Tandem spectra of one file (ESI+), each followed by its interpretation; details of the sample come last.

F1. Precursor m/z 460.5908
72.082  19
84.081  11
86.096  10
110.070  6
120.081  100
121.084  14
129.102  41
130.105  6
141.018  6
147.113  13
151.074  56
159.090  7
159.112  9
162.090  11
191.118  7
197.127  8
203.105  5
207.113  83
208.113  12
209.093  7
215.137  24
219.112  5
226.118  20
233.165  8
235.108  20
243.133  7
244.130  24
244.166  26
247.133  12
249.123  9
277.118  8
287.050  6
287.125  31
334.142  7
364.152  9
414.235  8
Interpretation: Fragments with one fitting formula: 159.112 C7H15N2O2+, 147.113 C6H15N2O2+, 141.018 C6H5O4+, 86.096 C5H12N+, 84.081 C5H10N+. RT 226 s.

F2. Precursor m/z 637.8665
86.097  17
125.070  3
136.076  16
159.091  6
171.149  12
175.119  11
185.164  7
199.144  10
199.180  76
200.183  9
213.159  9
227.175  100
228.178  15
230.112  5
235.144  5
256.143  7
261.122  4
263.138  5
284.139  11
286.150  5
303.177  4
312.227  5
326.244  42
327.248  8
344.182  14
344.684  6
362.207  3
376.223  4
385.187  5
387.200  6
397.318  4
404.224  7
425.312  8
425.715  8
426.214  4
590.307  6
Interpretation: Fragments with one fitting formula: 171.149 C9H19N2O+, 159.091 C10H11N2+, 136.076 C8H10NO+. RT 237 s.

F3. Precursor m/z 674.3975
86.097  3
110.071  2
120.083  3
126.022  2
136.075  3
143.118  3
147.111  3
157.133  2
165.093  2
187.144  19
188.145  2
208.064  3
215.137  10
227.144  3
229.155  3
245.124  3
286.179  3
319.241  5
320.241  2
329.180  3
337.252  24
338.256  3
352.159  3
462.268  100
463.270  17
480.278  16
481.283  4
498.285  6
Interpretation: Ion formula probably C31H56N5O11+. This spectrum alone may not be enough to confirm it. RT 248 s.
Peaks: m/z 187.144 C9H19N2O2+ | m/z 319.241 C24H31+ | m/z 337.252 C24H33O+ | m/z 462.268 C22H40NO9+ | m/z 480.278 C22H42NO10+ | m/z 498.285 C29H40NO6+

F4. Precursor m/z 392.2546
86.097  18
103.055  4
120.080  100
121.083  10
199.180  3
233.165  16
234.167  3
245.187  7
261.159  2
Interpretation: Tentatively Phe-Leu-Ile, CCC(C)C(NC(=O)C(CC(C)C)NC(=O)C(N)Cc1ccccc1)C(=O)O or a related isomer (C21H33N3O4, [M+H]+). Likely class: Polypeptides. RT 228 s.
Peaks: m/z 86.097 C5H12N+ | m/z 233.165 C14H21N2O+

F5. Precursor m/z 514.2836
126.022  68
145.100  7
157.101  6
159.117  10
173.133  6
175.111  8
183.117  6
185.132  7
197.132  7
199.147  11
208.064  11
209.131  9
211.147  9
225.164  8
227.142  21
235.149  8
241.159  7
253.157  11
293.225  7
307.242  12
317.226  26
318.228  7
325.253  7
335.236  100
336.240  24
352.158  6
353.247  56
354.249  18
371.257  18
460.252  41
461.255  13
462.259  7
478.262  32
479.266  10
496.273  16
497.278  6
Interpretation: Likely 7-oxo-taurodeoxycholate, CC(CCC(=O)NCCS(=O)(=O)O)C1CCC2C3C(=O)CC4CC(O)CCC4(C)C3CC(O)C12C (C26H43NO7S, [M+H]+). Likely class: Steroids and steroid derivatives. RT 246 s.
Structure candidates for C26H43NO7S [M+H]+, most likely first: 7-oxo-taurodeoxycholate, CC(CCC(=O)NCCS(=O)(=O)O)C1CCC2C3C(=O)CC4CC(O)CCC4(C)C3CC(O)C12C: 0.70 | other: 0.30
Peaks: m/z 126.022 C2H8NO3S+ | m/z 145.100 C11H13+ | m/z 157.101 C12H13+ | m/z 159.117 C12H15+ | m/z 173.133 C13H17+ | m/z 175.111 C12H15O+ | m/z 183.117 C14H15+ | m/z 185.132 C14H17+ | m/z 197.132 C15H17+ | m/z 199.147 C15H19+ | m/z 208.064 C7H14NO4S+ from *C(C)CCC(=O)NCCS(=O)(=O)O | m/z 209.131 C16H17+ | m/z 211.147 C16H19+ | m/z 225.164 C17H21+ | m/z 227.142 C16H19O+ | m/z 241.159 C17H21O+ | m/z 253.157 C18H21O+ | m/z 307.242 C23H31+ | m/z 317.226 C24H29+ | m/z 325.253 C23H33O+ | m/z 335.236 C24H31O+ | m/z 352.158 C18H26NO4S+ | m/z 353.247 C24H33O2+ | m/z 371.257 C24H35O3+ | m/z 460.252 C26H38NO4S+ loss of 3 H2O | m/z 478.262 C26H40NO5S+ loss of 2 H2O | m/z 496.273 C26H42NO6S+ loss of H2O

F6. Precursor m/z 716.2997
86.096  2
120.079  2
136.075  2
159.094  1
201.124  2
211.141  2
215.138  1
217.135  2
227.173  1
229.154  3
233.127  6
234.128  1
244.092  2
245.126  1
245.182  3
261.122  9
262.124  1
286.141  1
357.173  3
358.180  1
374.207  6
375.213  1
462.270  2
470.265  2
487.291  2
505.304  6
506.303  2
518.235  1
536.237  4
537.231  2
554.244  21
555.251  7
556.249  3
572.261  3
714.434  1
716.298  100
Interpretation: Neutral losses: C6H10O5 to 554.244. Fragments with one fitting formula: 136.075 C8H10NO+, 86.096 C5H12N+. RT 250 s.

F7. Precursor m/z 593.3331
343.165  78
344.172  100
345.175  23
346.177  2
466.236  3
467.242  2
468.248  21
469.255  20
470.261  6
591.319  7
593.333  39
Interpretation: C33H45N4O6+; most likely C33H44N4O6 as [M+H]+. No structure assigned. Likely class: Tetrapyrroles and derivatives. RT 251 s.
Structure candidates for C33H44N4O6 [M+H]+, most likely first: CCC1=C(C)C(=O)NC1CC1=NC(=Cc2[nH]c(CC3NC(=O)C(CC)C3C)c(C)c2CCC(=O)O)C(CCC(=O)O)=C1C (in silico): 0.12 | CCC=C(C)C(Cc1[nH]c(C=C2N=C(CC3NC(=O)C(C)=C3CC)C(C)=C2CCC(=O)O)c(CCC(=O)O)c1C)NC=O: 0.04 | other: 0.84
Peaks: m/z 343.165 C19H23N2O4+ | m/z 344.172 C19H24N2O4+• | m/z 468.248 C26H34N3O5+ | m/z 469.255 C26H35N3O5+• | m/z 593.333 precursor

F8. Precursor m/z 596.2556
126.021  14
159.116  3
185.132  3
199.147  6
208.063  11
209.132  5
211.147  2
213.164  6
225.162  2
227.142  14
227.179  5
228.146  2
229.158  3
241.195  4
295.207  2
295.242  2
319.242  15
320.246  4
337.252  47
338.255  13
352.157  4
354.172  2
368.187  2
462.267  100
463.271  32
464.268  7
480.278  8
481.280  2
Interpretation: Tentatively 3-Sulfocholyltaurine, CC(CCC(=O)NCCS(=O)(=O)O)C1CCC2C3C(O)CC4CC(OS(=O)(=O)O)CCC4(C)C3CC(O)C12C or a related isomer (C26H45NO10S2, [M+H]+). Likely class: Steroids and steroid derivatives. RT 231 s.
Structure candidates for C26H45NO10S2 [M+H]+, most likely first: 3-Sulfocholyltaurine, CC(CCC(=O)NCCS(=O)(=O)O)C1CCC2C3C(O)CC4CC(OS(=O)(=O)O)CCC4(C)C3CC(O)C12C: 0.40 | CC(CCC(=O)NCCS(=O)(=O)O)C1CCC2C3C(OS(=O)(=O)O)CC4CC(O)CCC4(C)C3CC(O)C12C: 0.13 | CC(CCC(=O)NCCS(=O)(=O)O)C1CCC2C3C(OS(=O)(=O)O)C(O)C4CC(O)CCC4(C)C3CCC12C: 0.06 | other: 0.41
Peaks: m/z 126.021 C2H8NO3S+ | m/z 199.147 C15H19+ | m/z 208.063 C7H14NO4S+ | m/z 209.132 C16H17+ | m/z 213.164 C16H21+ | m/z 227.142 C16H19O+ | m/z 227.179 C17H23+ | m/z 319.242 C24H31+ | m/z 337.252 C24H33O+ | m/z 462.267 C22H40NO9+ | m/z 464.268 C22H42NO7S+ | m/z 480.278 C22H42NO10+

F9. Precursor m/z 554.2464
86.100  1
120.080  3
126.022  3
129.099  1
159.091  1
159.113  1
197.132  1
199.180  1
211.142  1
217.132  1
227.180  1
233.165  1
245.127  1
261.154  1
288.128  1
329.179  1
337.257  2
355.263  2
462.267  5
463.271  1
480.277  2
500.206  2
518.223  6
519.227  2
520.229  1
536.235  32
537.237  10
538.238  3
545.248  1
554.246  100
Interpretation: Neutral losses: H2O to 536.235, 2 H2O to 518.223. RT 240 s.

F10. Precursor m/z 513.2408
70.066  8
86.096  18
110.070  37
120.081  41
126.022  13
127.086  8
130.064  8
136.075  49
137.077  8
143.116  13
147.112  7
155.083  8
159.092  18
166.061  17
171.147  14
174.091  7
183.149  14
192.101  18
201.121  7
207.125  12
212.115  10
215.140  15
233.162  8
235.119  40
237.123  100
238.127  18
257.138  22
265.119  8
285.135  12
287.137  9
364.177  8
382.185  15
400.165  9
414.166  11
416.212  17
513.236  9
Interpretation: Fragments with one fitting formula: 159.092 C10H11N2+, 147.112 C6H15N2O2+, 130.064 C9H8N+, 127.086 C6H11N2O+, 110.070 C5H8N3+, 86.096 C5H12N+. RT 230 s.

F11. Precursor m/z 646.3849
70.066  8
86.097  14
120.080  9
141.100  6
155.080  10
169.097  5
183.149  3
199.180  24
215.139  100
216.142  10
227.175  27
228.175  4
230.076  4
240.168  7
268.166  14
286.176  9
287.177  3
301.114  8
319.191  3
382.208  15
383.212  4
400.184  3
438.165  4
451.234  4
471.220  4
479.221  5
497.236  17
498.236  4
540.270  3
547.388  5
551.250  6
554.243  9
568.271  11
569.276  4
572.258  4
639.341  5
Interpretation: Fragments with one fitting formula: 169.097 C8H13N2O2+, 86.097 C5H12N+. RT 252 s.

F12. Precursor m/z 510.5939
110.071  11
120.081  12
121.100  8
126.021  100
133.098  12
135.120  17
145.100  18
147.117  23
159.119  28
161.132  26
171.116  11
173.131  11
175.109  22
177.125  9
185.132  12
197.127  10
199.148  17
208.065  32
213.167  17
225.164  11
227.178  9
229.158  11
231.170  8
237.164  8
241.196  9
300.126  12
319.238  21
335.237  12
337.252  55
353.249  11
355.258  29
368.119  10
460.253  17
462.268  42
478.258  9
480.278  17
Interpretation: Fragments with one fitting formula: 161.132 C12H17+, 147.117 C11H15+, 110.071 C5H8N3+. RT 235 s.

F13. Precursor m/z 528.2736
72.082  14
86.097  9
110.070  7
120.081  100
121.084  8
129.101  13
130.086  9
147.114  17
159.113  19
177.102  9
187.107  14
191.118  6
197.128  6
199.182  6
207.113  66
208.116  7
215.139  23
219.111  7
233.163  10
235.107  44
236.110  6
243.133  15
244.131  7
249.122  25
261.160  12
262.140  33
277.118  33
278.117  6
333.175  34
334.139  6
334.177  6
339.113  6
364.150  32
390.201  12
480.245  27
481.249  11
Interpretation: Fragments with one fitting formula: 159.113 C7H15N2O2+, 130.086 C6H12NO2+, 110.070 C5H8N3+, 86.097 C5H12N+. RT 226 s.

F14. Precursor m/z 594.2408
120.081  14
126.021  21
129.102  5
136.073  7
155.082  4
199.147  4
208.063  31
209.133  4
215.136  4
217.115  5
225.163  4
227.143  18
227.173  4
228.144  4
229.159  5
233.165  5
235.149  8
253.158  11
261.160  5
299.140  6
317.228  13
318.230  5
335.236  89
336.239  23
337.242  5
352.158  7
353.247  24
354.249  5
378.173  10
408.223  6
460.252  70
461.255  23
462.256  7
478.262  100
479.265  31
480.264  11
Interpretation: C26H44NO10S2+; most likely C26H43NO10S2 as [M+H]+. No structure assigned. Likely class: Steroids and steroid derivatives. RT 228 s.
Structure candidates for C26H43NO10S2 [M+H]+, most likely first: CC(CCC(=O)NCCS(=O)(=O)O)C1CCC2C3C(=O)CC4CC(OS(=O)(=O)O)CCC4(C)C3CC(O)C12C (in silico): 0.04 | CC(CCC(=O)NCCS(=O)(=O)O)C1CCC2C3C(OS(=O)(=O)O)CC4CC(=O)CCC4(C)C3CC(O)C12C (in silico): 0.03 | CC(CCC(=O)NCCS(=O)(=O)O)C1CCC2C3C(O)CC4CC(=O)CCC4(C)C3CC(OS(=O)(=O)O)C12C (in silico): 0.03 | other: 0.90
Peaks: m/z 126.021 C2H8NO3S+ | m/z 199.147 C15H19+ | m/z 208.063 C7H14NO4S+ | m/z 225.163 C17H21+ | m/z 227.143 C16H19O+ | m/z 229.159 C16H21O+ | m/z 253.158 C18H21O+ | m/z 317.228 C21H33S+ | m/z 335.236 C24H31O+ | m/z 353.247 C24H33O2+ | m/z 378.173 C20H28NO4S+ | m/z 460.252 C22H38NO9+ | m/z 478.262 C22H40NO10+

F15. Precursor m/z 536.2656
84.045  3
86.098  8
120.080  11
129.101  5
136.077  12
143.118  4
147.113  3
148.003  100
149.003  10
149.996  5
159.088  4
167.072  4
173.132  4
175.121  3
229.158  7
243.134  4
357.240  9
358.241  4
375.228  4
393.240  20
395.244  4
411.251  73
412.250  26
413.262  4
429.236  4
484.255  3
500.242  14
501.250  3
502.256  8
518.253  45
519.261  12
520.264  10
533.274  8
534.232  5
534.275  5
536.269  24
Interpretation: Tentatively CC(CCC(=O)NCCS(=O)(=O)O)C1CCC2C3C(O)CC4CC(O)CCC4(C)C3CC(=O)C12C or a related isomer (C26H43NO7S, [M+Na]+). Likely class: Steroids and steroid derivatives. RT 247 s.
Peaks: m/z 149.003 C6H6NaOS+ | m/z 173.132 C13H17+ | m/z 229.158 C16H21O+ | m/z 411.251 C24H36NaO4+ | m/z 412.250 C22H38NO4S+ | m/z 518.253 C26H41NNaO6S+ loss of H2O | m/z 519.261 C26H42NNaO6S+• | m/z 536.269 precursor

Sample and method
Organism: Mus musculus
MS platform: impact
Study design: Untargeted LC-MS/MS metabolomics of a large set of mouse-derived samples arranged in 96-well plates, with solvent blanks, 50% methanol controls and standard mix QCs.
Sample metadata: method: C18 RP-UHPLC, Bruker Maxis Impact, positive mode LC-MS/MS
